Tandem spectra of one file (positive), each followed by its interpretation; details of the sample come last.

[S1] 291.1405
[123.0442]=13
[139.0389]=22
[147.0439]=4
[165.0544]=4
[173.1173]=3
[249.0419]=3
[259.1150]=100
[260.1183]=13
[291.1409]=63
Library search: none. No confident formula. Precursor loses CH4O to 259.1150. Elutes at 65 s.

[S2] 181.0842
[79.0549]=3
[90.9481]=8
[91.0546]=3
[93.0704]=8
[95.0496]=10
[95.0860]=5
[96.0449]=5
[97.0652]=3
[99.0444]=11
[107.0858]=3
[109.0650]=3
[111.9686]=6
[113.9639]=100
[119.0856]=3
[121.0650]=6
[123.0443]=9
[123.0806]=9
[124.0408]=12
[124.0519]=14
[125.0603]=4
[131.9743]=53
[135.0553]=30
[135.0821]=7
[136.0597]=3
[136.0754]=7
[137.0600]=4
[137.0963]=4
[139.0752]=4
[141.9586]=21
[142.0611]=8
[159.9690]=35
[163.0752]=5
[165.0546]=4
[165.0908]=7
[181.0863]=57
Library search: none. No confident formula. By mass alone: 95.0860 C7H11+. Elutes at 68 s.

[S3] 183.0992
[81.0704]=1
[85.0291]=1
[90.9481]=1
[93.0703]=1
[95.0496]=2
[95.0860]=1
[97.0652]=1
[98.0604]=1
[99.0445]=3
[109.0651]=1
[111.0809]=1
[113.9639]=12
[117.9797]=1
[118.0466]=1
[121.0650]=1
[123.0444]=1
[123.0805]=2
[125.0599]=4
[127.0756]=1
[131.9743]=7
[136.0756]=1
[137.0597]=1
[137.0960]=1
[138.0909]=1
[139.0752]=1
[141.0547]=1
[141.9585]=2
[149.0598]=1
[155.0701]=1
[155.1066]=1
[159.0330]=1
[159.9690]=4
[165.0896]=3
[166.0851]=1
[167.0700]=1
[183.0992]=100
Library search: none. No confident formula. Precursor loses H2O to 165.0896. By mass alone: 111.0809 C7H11O+. Elutes at 58 s.

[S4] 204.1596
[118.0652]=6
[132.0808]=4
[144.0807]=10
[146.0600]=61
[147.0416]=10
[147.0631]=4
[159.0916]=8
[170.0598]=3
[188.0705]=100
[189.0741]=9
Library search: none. No confident formula. Elutes at 71 s.

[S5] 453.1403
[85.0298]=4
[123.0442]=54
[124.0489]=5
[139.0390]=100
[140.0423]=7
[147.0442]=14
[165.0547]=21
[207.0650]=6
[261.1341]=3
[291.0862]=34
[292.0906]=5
Tentatively Catechin 7-O-glucopyranoside, OCC1OC(Oc2cc(O)c3c(c2)OC(c2ccc(O)c(O)c2)C(O)C3)C(O)C(O)C1O or a related isomer (C21H24O11, [M+H]+). Confidence 0.50. Elutes at 58 s.
Candidates for C21H24O11 [M+H]+, with the chance of each: 0.50 Catechin 7-O-glucopyranoside, OCC1OC(Oc2cc(O)c3c(c2)OC(c2ccc(O)c(O)c2)C(O)C3)C(O)C(O)C1O; 0.17 Catechin-5-O-glucoside, OCC1OC(Oc2cc(O)cc3c2CC(O)C(c2ccc(O)c(O)c2)O3)C(O)C(O)C1O; 0.07 Catechin 4'-O-glucopyranoside, OCC1OC(Oc2ccc(C3Oc4cc(O)cc(O)c4CC3O)cc2O)C(O)C(O)C1O; 0.05 Catechin 3'-glucoside, OCC1OC(Oc2cc(C3Oc4cc(O)cc(O)c4CC3O)ccc2O)C(O)C(O)C1O; 0.21 something else
Fragment ions: 123.0442 C7H7O2+; 139.0390 C7H7O3+; 147.0442 C9H7O2+; 165.0547 C9H9O3+; 207.0650 C11H11O4+; 291.0862 C15H15O6+

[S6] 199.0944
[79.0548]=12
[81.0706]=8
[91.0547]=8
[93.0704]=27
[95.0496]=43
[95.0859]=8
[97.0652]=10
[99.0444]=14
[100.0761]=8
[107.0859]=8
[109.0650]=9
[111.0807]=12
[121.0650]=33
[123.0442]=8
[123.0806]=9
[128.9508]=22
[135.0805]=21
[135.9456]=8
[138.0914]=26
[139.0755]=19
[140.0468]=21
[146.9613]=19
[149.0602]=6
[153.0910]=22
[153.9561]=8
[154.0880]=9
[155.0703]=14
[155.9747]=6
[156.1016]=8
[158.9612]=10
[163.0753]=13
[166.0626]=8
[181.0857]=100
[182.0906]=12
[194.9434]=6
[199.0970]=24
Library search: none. No confident formula. Elutes at 71 s.

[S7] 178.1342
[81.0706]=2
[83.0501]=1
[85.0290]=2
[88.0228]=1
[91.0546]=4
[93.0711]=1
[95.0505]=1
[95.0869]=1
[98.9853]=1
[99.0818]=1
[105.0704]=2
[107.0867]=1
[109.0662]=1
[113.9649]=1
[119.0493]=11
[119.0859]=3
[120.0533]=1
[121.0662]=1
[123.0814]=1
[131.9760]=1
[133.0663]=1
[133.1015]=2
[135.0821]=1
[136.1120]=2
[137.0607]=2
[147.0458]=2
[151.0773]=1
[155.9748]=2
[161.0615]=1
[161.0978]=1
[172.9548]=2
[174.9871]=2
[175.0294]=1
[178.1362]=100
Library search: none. No confident formula. By mass alone: 136.1120 C9H14N+, 119.0859 C9H11+, 105.0704 C8H9+, 91.0546 C7H7+, 81.0706 C6H9+. Elutes at 70 s.

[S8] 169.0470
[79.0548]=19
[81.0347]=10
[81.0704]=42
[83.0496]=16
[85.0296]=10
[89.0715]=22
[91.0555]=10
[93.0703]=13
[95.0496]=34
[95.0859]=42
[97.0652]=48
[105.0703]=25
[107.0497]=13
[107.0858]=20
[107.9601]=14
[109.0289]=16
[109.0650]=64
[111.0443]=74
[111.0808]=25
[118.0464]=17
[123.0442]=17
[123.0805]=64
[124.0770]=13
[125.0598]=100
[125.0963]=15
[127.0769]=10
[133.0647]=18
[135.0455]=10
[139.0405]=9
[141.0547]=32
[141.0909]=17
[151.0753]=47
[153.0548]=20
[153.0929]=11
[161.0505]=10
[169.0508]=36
Best ion formula, uncertain: C6H10NaO4+. A better scan would help confirm this. Some main peaks are unassigned, so the spectrum may be mixed. Elutes at 60 s.

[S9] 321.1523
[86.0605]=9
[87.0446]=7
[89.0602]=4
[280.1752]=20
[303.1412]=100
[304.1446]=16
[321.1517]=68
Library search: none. No confident formula. Precursor loses H2O to 303.1412. By mass alone: 87.0446 C4H7O2+, 86.0605 C4H8NO+. Elutes at 72 s.

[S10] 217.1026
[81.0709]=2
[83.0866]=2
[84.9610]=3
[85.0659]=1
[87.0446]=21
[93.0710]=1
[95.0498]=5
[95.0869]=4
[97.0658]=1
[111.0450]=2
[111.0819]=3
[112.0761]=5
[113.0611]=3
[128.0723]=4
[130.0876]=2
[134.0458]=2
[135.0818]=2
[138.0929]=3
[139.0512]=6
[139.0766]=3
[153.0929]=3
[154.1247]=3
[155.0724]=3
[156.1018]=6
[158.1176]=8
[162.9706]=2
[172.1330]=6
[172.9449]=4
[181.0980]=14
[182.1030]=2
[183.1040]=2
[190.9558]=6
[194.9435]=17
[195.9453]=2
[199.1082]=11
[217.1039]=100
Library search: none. No confident formula. By mass alone: 112.0761 C6H10NO+, 111.0450 C6H7O2+, 97.0658 C6H9O+, 95.0498 C6H7O+, 93.0710 C7H9+, 87.0446 C4H7O2+, 85.0659 C5H9O+, 83.0866 C6H11+, 81.0709 C6H9+. Elutes at 66 s.

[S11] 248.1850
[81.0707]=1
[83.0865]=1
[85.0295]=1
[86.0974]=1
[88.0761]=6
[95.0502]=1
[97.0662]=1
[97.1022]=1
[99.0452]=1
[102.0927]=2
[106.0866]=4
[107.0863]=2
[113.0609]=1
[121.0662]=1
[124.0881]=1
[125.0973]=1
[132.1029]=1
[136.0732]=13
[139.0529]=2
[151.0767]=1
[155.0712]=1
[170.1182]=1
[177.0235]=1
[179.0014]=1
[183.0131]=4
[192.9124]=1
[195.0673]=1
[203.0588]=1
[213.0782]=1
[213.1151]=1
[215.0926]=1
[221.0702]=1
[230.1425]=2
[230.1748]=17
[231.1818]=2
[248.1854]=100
Best ion formula, uncertain: C12H26NO4+. Confidence 0.58. Elutes at 61 s.
Fragment ions: 81.0707 C6H9+; 85.0295 C4H5O2+; 88.0761 C4H10NO+; 95.0502 C6H7O+; 97.1022 C7H13+; 106.0866 C4H12NO2+; 107.0863 C8H11+; 132.1029 C6H14NO2+; 230.1748 C12H24NO3+; 248.1854 C12H26NO4+ (precursor)

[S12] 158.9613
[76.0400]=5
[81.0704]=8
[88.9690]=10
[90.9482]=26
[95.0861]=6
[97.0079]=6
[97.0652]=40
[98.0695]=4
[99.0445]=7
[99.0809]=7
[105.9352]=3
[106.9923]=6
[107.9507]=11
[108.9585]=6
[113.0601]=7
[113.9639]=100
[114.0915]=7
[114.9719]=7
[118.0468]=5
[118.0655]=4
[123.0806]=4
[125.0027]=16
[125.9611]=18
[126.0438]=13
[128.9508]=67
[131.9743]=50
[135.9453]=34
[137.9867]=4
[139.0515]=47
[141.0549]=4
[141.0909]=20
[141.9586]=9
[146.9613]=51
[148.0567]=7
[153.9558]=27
Reads as inorganic or metal-containing ion. Confidence 0.80. Elutes at 58 s.

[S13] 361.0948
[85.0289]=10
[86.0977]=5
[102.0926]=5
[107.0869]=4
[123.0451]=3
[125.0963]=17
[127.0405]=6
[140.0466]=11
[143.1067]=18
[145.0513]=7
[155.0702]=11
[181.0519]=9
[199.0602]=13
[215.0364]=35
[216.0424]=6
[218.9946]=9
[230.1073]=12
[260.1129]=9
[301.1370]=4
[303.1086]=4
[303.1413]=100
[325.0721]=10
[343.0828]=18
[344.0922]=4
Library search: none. No confident formula. Precursor loses C6H10O4 to 215.0364. By mass alone: 85.0289 C4H5O2+. Elutes at 59 s.

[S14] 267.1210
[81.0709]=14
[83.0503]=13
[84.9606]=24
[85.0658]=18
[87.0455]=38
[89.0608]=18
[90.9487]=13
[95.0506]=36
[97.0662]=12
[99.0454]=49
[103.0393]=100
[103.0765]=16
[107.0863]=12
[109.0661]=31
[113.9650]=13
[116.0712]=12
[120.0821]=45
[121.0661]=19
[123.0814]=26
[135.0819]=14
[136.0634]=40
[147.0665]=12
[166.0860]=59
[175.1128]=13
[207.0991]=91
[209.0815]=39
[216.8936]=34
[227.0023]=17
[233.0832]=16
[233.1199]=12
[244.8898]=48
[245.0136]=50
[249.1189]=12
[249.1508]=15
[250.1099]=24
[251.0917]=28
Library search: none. No confident formula. Precursor loses C2H4O2 to 207.0991. By mass alone: 123.0814 C8H11O+, 116.0712 C5H10NO2+, 107.0863 C8H11+, 103.0765 C5H11O2+, 103.0393 C4H7O3+, 89.0608 C4H9O2+, 85.0658 C5H9O+, 83.0503 C5H7O+, 81.0709 C6H9+. Elutes at 66 s.

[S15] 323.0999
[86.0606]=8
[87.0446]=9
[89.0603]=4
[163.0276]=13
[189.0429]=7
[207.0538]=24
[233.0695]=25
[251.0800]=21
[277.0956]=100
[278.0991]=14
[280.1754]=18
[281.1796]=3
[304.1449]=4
Reads as metal adduct ion. Confidence 0.51. Elutes at 61 s.

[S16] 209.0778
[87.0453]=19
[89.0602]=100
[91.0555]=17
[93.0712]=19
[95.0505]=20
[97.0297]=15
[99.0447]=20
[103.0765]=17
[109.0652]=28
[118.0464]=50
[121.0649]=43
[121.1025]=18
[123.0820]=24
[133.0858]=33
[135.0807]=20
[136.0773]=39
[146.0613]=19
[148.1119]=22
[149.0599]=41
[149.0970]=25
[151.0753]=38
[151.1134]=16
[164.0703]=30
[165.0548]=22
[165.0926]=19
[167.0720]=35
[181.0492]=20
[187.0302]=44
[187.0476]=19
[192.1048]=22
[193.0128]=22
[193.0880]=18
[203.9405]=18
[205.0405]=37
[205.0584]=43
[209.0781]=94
Likely formula C9H14O4 ([M+Na]+, ion C9H14NaO4+). Elutes at 60 s.

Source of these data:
Organism or sample type: Homo sapiens
Mass spectrometer: Q Exactive
Preparation in this study: Swabs with prewashed 50% ethanol, data dependent MS/MS on a Q Exactive.
Material: skin or object surface swab
Extract: 50% ethanol swab
Project: MS Group 4 Person 4.1 through 4.4
